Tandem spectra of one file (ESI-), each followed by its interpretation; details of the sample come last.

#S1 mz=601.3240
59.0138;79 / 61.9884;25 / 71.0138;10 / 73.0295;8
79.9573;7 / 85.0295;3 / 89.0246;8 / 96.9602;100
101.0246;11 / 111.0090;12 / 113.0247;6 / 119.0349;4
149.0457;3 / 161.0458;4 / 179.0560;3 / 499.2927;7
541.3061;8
Fragments with one fitting formula: 113.0247 C5H5O3-, 111.0090 C5H3O3-, 101.0246 C4H5O3-, 89.0246 C3H5O3-, 73.0295 C3H5O2-, 71.0138 C3H3O2-, 59.0138 C2H3O2-. No confident formula. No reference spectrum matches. Energy setting: 27.5.

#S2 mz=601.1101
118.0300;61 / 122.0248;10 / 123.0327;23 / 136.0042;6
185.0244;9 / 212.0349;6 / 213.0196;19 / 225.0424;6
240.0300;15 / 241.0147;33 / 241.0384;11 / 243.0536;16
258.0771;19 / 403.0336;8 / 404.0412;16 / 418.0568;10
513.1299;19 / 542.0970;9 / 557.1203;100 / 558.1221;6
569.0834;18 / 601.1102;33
Mass differences fit CH4O to 569.0834, CO2 to 557.1203. No confident formula. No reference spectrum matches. Energy setting: 27.5.

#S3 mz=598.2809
58.0298;7 (C2H4NO-) / 74.0248;17 (C2H4NO2-) / 86.0250;7 (C3H4NO2-) / 99.0565;14 (C4H7N2O-)
128.0355;38 (C5H6NO3-) / 135.0565;5 (C7H7N2O-) / 141.0672;4 / 143.0463;53 (C5H7N2O3-)
146.0463;5 (C5H8NO4-) / 153.0672;4 / 160.0074;16 (C5H6NO3S-) / 167.0462;4 (C7H7N2O3-)
177.0341;7 / 179.0462;12 (C8H7N2O3-) / 210.0885;11 (C9H12N3O3-) / 254.0782;19 (C10H12N3O5-)
272.0890;32 (C10H14N3O6-) / 288.0661;10 / 306.0767;100 / 598.2807;8 (C28H44N3O9S- (precursor))
Ion C28H44N3O9S-, likely [M-H]- of C28H45N3O9S; structure open. Likely class: Carboxylic acids and derivatives. Estimated probability 0.71. Energy setting: 27.5.

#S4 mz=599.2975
59.0139;100 (C2H3O2-) / 61.9883;94 / 71.0138;46 (C3H3O2-) / 85.0296;20 (C4H5O2-)
87.0453;70 (C4H7O2-) / 101.0248;25 (C4H5O3-) / 113.0247;21 (C5H5O3-) / 125.0243;14 (C6H5O3-)
171.1023;24 (C9H15O3-) / 195.0535;16 (C9H9NO4-•) / 209.1188;18 (C12H17O3-) / 335.2214;14
376.0515;19 / 377.0531;38 / 392.0770;41 / 393.0912;66
408.1258;20 / 423.1455;69 (C24H23O7- (loss of C8H20N2O2)) / 473.7430;14 / 523.1113;23
539.2702;32 / 555.1380;68
Tentative composition C32H43N2O9-. Estimated probability 0.58. Energy setting: 27.5.

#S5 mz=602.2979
59.0138;65 (C2H3O2-) / 61.9884;20 / 121.0297;100 (C7H5O2-) / 480.2371;6
504.2400;4 (C30H34NO6- (loss of C2H10O4)) / 506.2541;5 (C30H36NO6- (loss of C2H8O4)) / 524.2656;52 (C30H38NO7- (loss of C2H6O3)) / 525.2703;3
542.2765;50 (C30H40NO8- (loss of C2H4O2)) / 543.2792;3
Tentative composition C32H44NO10-. Estimated probability 0.90. Energy setting: 27.5.

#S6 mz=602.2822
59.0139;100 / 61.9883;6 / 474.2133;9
Tentative formulas, best first: C28H44NO13-, score 0.88. If C28H44NO13-: fragments: 474.2133 C25H32NO8-, 59.0139 C2H3O2-. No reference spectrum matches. Energy setting: 27.5.

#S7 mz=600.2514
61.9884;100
Tentative formulas, best first: C24H42NO16-, score 0.74; C35H39NO6P-, score 0.21. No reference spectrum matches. Energy setting: 27.5.

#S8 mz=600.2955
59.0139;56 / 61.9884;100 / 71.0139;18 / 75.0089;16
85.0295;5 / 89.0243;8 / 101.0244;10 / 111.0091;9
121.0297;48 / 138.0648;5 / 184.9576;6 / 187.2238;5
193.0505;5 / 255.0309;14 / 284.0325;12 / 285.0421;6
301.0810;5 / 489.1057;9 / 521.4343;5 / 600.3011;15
Fragments with one fitting formula: 111.0091 C5H3O3-, 101.0244 C4H5O3-, 89.0243 C3H5O3-, 75.0089 C2H3O3-, 71.0139 C3H3O2-, 59.0139 C2H3O2-. Tentative formulas, best first: C29H47NO10P-, score 0.42. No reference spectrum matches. Energy setting: 27.5.

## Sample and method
Source given for the study: Aconitum carmichaelii
Acquired on: Q Exactive
Dataset: Reference metabolome of Aconitum carmichaelii, several tissues, redundant spectra removed
